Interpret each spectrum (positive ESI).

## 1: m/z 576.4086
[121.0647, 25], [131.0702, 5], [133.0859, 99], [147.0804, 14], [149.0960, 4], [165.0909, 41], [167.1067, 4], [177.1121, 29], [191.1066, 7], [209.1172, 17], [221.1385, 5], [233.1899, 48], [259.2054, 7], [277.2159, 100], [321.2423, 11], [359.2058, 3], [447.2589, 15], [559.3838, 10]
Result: [M+NH4]+ of C30H54O9; best candidate, uncertain: Anapoe-X-114, CC(C)(C)CC(C)(C)c1ccc(OCCOCCOCCOCCOCCOCCOCCOCCO)cc1. Likely class: Benzene and substituted derivatives. Observed at 5.8 min.
Structure candidates for C30H54O9 [M+NH4]+, most likely first: Anapoe-X-114, CC(C)(C)CC(C)(C)c1ccc(OCCOCCOCCOCCOCCOCCOCCOCCO)cc1 (0.61) | other (0.39)
Peak assignments: 121.0647: C8H9O+ | 131.0702: C6H11O3+ | 133.0859: C6H13O3+ | 147.0804: C10H11O+ | 165.0909: C10H13O2+ | 167.1067: C10H15O2+ | 177.1121: C8H17O4+ | 191.1066: C12H15O2+ | 209.1172: C12H17O3+ | 221.1385: C10H21O5+ | 233.1899: C16H25O+ | 259.2054: C18H27O+ | 277.2159: C18H29O2+ | 447.2589: C22H39O9+ | 559.3838: C30H55O9+

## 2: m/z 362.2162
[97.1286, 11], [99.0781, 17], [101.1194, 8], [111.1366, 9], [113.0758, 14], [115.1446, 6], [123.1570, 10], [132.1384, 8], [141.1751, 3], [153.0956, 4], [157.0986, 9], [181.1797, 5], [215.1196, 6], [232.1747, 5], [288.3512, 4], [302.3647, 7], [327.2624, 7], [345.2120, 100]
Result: Composition C17H32NO7+; not identified further. A better scan would help confirm this. Observed at 5.9 min.

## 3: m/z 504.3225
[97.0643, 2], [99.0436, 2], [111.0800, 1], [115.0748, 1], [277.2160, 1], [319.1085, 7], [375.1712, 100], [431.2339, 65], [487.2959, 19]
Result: Tentative composition C29H47NO4P+. Observed at 5.9 min.
Structure candidates for C29H43O4P [M+NH4]+, most likely first: CC(C)(C)c1cc2c(c(C(C)(C)C)c1)OP(=O)(O)Oc1c(cc(C(C)(C)C)cc1C(C)(C)C)C2 (0.47) | other (0.53)
Peak assignments: 319.1085: C17H20O4P+ | 375.1712: C21H28O4P+ | 431.2339: C25H36O4P+ | 487.2959: C29H44O4P+

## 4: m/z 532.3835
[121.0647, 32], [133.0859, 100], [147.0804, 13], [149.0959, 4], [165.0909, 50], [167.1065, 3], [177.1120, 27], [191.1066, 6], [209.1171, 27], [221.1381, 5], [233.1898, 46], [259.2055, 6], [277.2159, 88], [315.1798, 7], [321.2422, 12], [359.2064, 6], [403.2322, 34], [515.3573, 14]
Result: [M+NH4]+ of C28H50O8, probably CC(C)(C)CC(C)(C)c1ccc(OCCOCCOCCOCCOCCOCCOCCO)cc1. Likely class: Benzene and substituted derivatives. Observed at 5.9 min.
Structure candidates for C28H50O8 [M+NH4]+, most likely first: CC(C)(C)CC(C)(C)c1ccc(OCCOCCOCCOCCOCCOCCOCCO)cc1 (0.73) | other (0.27)
Peak assignments: 121.0647: C8H9O+ | 147.0804: C10H11O+ | 149.0959: C10H13O+ | 165.0909: C10H13O2+ | 191.1066: C12H15O2+ | 209.1171: C12H17O3+ | 233.1898: C16H25O+ from *CCOc1ccc(C(C)(C)CC(C)(C)C)cc1 | 259.2055: C18H27O+ | 277.2159: C18H29O2+ from *CCOCCOc1ccc(C(C)(C)CC(C)(C)C)cc1 | 315.1798: C16H27O6+ | 359.2064: C18H31O7+ | 403.2322: C20H35O8+ from *c1ccc(OCCOCCOCCOCCOCCOCCOCCO)cc1 | 515.3573: C28H51O8+

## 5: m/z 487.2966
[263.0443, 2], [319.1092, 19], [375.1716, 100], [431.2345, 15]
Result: [M+H]+ of C29H43O4P; best candidate, uncertain: CC(C)(C)c1cc2c(c(C(C)(C)C)c1)OP(=O)(O)Oc1c(cc(C(C)(C)C)cc1C(C)(C)C)C2. Likely class: Organic phosphoric acids and derivatives. Observed at 6.1 min.
Structure candidates for C29H43O4P [M+H]+, most likely first: CC(C)(C)c1cc2c(c(C(C)(C)C)c1)OP(=O)(O)Oc1c(cc(C(C)(C)C)cc1C(C)(C)C)C2 (0.54) | CC(C)(C)c1ccc2c(C(C)(C)C)c1Cc1c(C(C)(C)C)ccc(c1C(C)(C)C)OP(=O)(O)O2 (0.04) | COP1(=O)Oc2c(cc(C(C)(C)C)cc2C(C)(C)C)-c2cc(C(C)(C)C)cc(C(C)(C)C)c2O1 (0.04) | CC(C)(C)c1cc2c(c(C(C)(C)C)c1)Cc1c(cc(C(C)(C)C)cc1C(C)(C)C)OP(=O)(O)O2 (0.04) | other (0.34)
Peak assignments: 319.1092: C17H20O4P+ | 375.1716: C21H28O4P+ | 431.2345: C25H36O4P+

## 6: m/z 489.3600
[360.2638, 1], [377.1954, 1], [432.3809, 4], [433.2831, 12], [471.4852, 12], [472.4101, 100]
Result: Tentative composition C26H50NO7+. What was isolated is the M+1 isotope of that ion. Observed at 6.1 min.

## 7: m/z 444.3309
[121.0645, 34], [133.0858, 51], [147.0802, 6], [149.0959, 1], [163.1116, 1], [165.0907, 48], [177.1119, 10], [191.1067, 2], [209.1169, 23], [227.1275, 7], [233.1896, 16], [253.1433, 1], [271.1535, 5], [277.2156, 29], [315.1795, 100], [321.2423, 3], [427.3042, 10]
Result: [M+NH4]+ of C24H42O6, probably CC(C)(C)CC(C)(C)c1ccc(OCCOCCOCCOCCOCCO)cc1. Likely class: Benzene and substituted derivatives. Observed at 6.2 min.
Structure candidates for C24H42O6 [M+NH4]+, most likely first: CC(C)(C)CC(C)(C)c1ccc(OCCOCCOCCOCCOCCO)cc1 (0.71) | CCCCCC(C)(C)c1ccc(OCCOCCOCCOCCOCCO)cc1 (0.04) | other (0.25)
Peak assignments: 121.0645: C8H9O+ | 147.0802: C10H11O+ | 165.0907: C10H13O2+ | 209.1169: C12H17O3+ | 227.1275: C12H19O4+ | 233.1896: C16H25O+ from *CCOc1ccc(C(C)(C)CC(C)(C)C)cc1 | 271.1535: C14H23O5+ | 315.1795: C16H27O6+ from *c1ccc(OCCOCCOCCOCCOCCO)cc1 | 427.3042: C24H43O6+

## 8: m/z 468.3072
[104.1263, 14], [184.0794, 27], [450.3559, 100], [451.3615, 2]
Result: Composition C22H47NO7P+; not identified further. A better scan would help confirm this. Some main peaks are unassigned, so the spectrum may be mixed. Observed at 6.2 min.

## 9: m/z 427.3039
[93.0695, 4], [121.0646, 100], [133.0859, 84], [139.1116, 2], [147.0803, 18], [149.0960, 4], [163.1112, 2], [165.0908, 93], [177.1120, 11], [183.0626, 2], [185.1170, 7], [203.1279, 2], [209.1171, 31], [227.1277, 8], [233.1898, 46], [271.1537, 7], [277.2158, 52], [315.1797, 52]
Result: [M+H]+ of C24H42O6; best candidate, uncertain: CC(C)(C)CC(C)(C)c1ccc(OCCOCCOCCOCCOCCO)cc1. Likely class: Benzene and substituted derivatives. Observed at 6.2 min.
Structure candidates for C24H42O6 [M+H]+, most likely first: CC(C)(C)CC(C)(C)c1ccc(OCCOCCOCCOCCOCCO)cc1 (0.69) | CCCCCC(C)(C)c1ccc(OCCOCCOCCOCCOCCO)cc1 (0.04) | other (0.27)
Peak assignments: 121.0646: C8H9O+ | 147.0803: C10H11O+ | 165.0908: C10H13O2+ | 185.1170: C10H17O3+ | 209.1171: C12H17O3+ | 227.1277: C12H19O4+ | 233.1898: C16H25O+ | 271.1537: C14H23O5+ | 277.2158: C18H29O2+ | 315.1797: C16H27O6+

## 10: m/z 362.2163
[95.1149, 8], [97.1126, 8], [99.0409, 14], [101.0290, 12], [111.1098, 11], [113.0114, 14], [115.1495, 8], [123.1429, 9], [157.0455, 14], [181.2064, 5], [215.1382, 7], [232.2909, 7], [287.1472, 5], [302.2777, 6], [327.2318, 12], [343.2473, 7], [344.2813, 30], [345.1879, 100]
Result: Composition C17H32NO7+; not identified further. A better scan would help confirm this. Observed at 6.3 min.

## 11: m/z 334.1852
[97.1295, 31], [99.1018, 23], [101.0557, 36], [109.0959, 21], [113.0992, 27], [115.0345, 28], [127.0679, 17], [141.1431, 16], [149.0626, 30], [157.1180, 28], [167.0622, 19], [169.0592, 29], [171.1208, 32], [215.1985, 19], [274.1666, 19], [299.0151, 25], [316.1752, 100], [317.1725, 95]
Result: Composition C15H28NO7+; not identified further. A better scan would help confirm this. Observed at 6.3 min.

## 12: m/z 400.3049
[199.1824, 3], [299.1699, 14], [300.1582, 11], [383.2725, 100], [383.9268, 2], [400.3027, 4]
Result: Composition C22H42NO5+; not identified further. A better scan would help confirm this. Observed at 6.3 min.

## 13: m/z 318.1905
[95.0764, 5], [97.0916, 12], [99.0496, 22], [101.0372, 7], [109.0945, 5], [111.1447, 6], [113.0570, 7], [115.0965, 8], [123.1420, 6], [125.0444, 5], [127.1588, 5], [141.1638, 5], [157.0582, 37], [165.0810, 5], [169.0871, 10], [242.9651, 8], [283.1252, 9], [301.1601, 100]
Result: Composition C15H28NO6+; not identified further. A better scan would help confirm this. Observed at 6.4 min.

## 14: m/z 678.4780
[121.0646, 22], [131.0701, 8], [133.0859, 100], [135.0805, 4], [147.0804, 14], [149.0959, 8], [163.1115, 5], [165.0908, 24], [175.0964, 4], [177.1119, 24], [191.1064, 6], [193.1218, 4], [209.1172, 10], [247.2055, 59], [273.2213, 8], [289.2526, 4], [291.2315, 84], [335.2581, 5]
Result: [M+NH4]+ of C35H64O11; a weak lead is CCCCCCCCCc1ccc(OCCOCCOCCOCCOCCOCCOCCOCCOCCOCCO)cc1 or something close to it. Likely class: Phenol ethers. Observed at 6.5 min.
Structure candidates for C35H64O11 [M+NH4]+, most likely first: CCCCCCCCCc1ccc(OCCOCCOCCOCCOCCOCCOCCOCCOCCOCCO)cc1 (0.34) | CC(C)CC(C)CC(C)c1ccc(OCCOCCOCCOCCOCCOCCOCCOCCOCCOCCO)cc1 (0.06) | CCC(C)CCC(CC)c1ccc(OCCOCCOCCOCCOCCOCCOCCOCCOCCOCCO)cc1 (0.06) | CCCCCCC(C)(C)c1ccc(OCCOCCOCCOCCOCCOCCOCCOCCOCCOCCO)cc1 (0.04) | CC(C)CCCCCCc1ccc(OCCOCCOCCOCCOCCOCCOCCOCCOCCOCCO)cc1 (0.03) | other (0.47)
Peak assignments: 121.0646: C8H9O+ | 131.0701: C6H11O3+ | 133.0859: C6H13O3+ | 135.0805: C9H11O+ | 147.0804: C10H11O+ | 149.0959: C10H13O+ | 163.1115: C11H15O+ | 165.0908: C10H13O2+ | 175.0964: C8H15O4+ | 177.1119: C8H17O4+ | 191.1064: C12H15O2+ | 193.1218: C12H17O2+ | 209.1172: C12H17O3+ | 247.2055: C17H27O+ | 273.2213: C19H29O+ | 291.2315: C19H31O2+ | 335.2581: C21H35O3+

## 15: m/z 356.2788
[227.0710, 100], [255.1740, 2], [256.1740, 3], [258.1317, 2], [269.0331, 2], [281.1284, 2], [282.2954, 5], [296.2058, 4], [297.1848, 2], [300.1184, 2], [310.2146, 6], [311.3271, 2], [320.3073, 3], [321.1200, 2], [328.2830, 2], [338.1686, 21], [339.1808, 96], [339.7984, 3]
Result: Tentative composition C20H38NO4+. Some main peaks are unassigned, so the spectrum may be mixed. Observed at 6.5 min.

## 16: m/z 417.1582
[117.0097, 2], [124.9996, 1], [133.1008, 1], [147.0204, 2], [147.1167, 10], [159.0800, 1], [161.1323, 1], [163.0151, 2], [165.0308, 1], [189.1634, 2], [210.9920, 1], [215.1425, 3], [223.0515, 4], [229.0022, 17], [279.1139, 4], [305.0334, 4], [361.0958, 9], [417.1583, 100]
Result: [M+H]+ of C19H30O6P2; a weak lead is CC(C)(C)c1ccc(OP2OCC3(COP(O)OC3)CO2)c(C(C)(C)C)c1 or something close to it. Observed at 6.5 min.
Structure candidates for C19H30O6P2 [M+H]+, most likely first: CC(C)(C)c1ccc(OP2OCC3(COP(O)OC3)CO2)c(C(C)(C)C)c1 (0.35) | other (0.65)
Peak assignments: 133.1008: C10H13+ | 147.0204: C5H8O3P+ | 147.1167: C11H15+ | 159.0800: C11H11O+ | 161.1323: C12H17+ | 189.1634: C14H21+ | 210.9920: C5H9O5P2+ | 215.1425: C15H19O+ | 223.0515: C11H12O3P+ | 229.0022: C5H11O6P2+ | 279.1139: C15H20O3P+ | 305.0334: C11H15O6P2+ | 361.0958: C15H23O6P2+ | 417.1583: C19H31O6P2+ precursor

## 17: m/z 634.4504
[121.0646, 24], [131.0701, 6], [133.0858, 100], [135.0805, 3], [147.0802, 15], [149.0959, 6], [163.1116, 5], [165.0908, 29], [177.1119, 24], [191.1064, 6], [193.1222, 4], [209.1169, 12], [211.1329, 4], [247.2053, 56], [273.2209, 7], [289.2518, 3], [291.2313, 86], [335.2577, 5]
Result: [M+NH4]+ of C33H60O10; best candidate, uncertain: Nonoxynol-9, CCCCCCCCCc1ccc(OCCOCCOCCOCCOCCOCCOCCOCCOCCO)cc1. Likely class: Phenol ethers. Observed at 6.6 min.
Structure candidates for C33H60O10 [M+NH4]+, most likely first: Nonoxynol-9, CCCCCCCCCc1ccc(OCCOCCOCCOCCOCCOCCOCCOCCOCCO)cc1 (0.52) | CCC(C)CCC(CC)c1ccc(OCCOCCOCCOCCOCCOCCOCCOCCOCCO)cc1 (0.07) | CCC(C)CC(C)(CC)c1ccc(OCCOCCOCCOCCOCCOCCOCCOCCOCCO)cc1 (0.06) | CCCCCCC(C)(C)c1ccc(OCCOCCOCCOCCOCCOCCOCCOCCOCCO)cc1 (0.05) | other (0.30)
Peak assignments: 121.0646: C8H9O+ | 131.0701: C6H11O3+ | 133.0858: C6H13O3+ | 147.0802: C10H11O+ | 149.0959: C10H13O+ | 163.1116: C11H15O+ | 165.0908: C10H13O2+ | 177.1119: C8H17O4+ | 191.1064: C12H15O2+ | 193.1222: C12H17O2+ | 209.1169: C12H17O3+ | 247.2053: C17H27O+ | 273.2209: C19H29O+ | 291.2313: C19H31O2+ | 335.2577: C21H35O3+

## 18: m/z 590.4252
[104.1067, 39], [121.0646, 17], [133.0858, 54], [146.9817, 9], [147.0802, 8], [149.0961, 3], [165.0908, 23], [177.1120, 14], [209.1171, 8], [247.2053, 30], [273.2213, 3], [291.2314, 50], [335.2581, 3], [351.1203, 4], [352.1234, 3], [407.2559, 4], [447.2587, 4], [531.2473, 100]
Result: Composition C31H60NO9+; not identified further. Likely class: Phenol ethers. Observed at 6.7 min.
Peak assignments: 121.0646: C8H9O+ | 147.0802: C10H11O+ | 165.0908: C10H13O2+ | 209.1171: C12H17O3+ | 247.2053: C17H27O+ | 291.2314: C19H31O2+ | 447.2587: C22H39O9+

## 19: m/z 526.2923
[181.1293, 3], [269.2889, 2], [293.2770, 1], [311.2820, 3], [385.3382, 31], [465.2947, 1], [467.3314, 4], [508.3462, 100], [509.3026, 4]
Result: Composition C27H45NO7P+; not identified further. A better scan would help confirm this. Observed at 6.8 min.

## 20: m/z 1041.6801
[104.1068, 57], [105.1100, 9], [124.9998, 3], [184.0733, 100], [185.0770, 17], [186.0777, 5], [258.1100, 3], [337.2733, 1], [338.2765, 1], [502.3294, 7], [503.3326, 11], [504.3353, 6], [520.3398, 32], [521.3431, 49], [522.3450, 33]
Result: Tentative composition C52H101N2O14P2+. What was isolated is the M+2 isotope of that ion. Observed at 6.9 min.

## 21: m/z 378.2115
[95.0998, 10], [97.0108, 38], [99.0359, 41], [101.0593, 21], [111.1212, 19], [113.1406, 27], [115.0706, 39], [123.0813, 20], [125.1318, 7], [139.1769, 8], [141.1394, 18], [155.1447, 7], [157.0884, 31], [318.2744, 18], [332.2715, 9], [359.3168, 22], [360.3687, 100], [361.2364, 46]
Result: Tentative composition C17H32NO8+. A better scan would help confirm this. Observed at 7.0 min.

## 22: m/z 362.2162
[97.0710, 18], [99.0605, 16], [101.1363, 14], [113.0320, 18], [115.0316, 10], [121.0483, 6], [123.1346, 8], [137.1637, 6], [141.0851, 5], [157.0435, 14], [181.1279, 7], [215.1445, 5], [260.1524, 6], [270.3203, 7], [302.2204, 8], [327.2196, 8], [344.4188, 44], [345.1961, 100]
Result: Composition C17H32NO7+; not identified further. A better scan would help confirm this. Observed at 7.0 min.

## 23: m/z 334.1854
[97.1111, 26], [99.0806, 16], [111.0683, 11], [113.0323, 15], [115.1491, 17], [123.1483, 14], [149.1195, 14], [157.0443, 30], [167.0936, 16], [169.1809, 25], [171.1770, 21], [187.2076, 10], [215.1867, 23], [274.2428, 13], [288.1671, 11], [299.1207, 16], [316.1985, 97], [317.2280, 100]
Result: Composition C15H28NO7+; not identified further. A better scan would help confirm this. Observed at 7.0 min.

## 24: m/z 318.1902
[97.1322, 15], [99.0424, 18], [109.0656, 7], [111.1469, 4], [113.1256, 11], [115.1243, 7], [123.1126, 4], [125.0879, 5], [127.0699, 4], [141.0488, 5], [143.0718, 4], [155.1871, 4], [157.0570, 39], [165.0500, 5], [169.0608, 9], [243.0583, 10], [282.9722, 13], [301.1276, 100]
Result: Composition C15H28NO6+; not identified further. A better scan would help confirm this. Some main peaks are unassigned, so the spectrum may be mixed. Observed at 7.1 min.

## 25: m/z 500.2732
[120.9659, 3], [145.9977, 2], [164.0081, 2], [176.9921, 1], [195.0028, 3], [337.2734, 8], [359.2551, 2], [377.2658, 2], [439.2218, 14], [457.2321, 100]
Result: A weak lead: LPE 18:2, C23H44NO7P, [M+Na]+. Observed at 7.1 min.
Peak assignments: 337.2734: C21H37O3+ | 439.2218: C21H37NaO6P+ | 457.2321: C21H39NaO7P+

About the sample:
Instrument: LTQ Velos ETD
Study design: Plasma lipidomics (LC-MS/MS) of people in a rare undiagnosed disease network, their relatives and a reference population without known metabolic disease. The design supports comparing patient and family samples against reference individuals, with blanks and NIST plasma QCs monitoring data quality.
Run type: pooled QC
Method: LC-MS/MS lipidomics positive mode
Title: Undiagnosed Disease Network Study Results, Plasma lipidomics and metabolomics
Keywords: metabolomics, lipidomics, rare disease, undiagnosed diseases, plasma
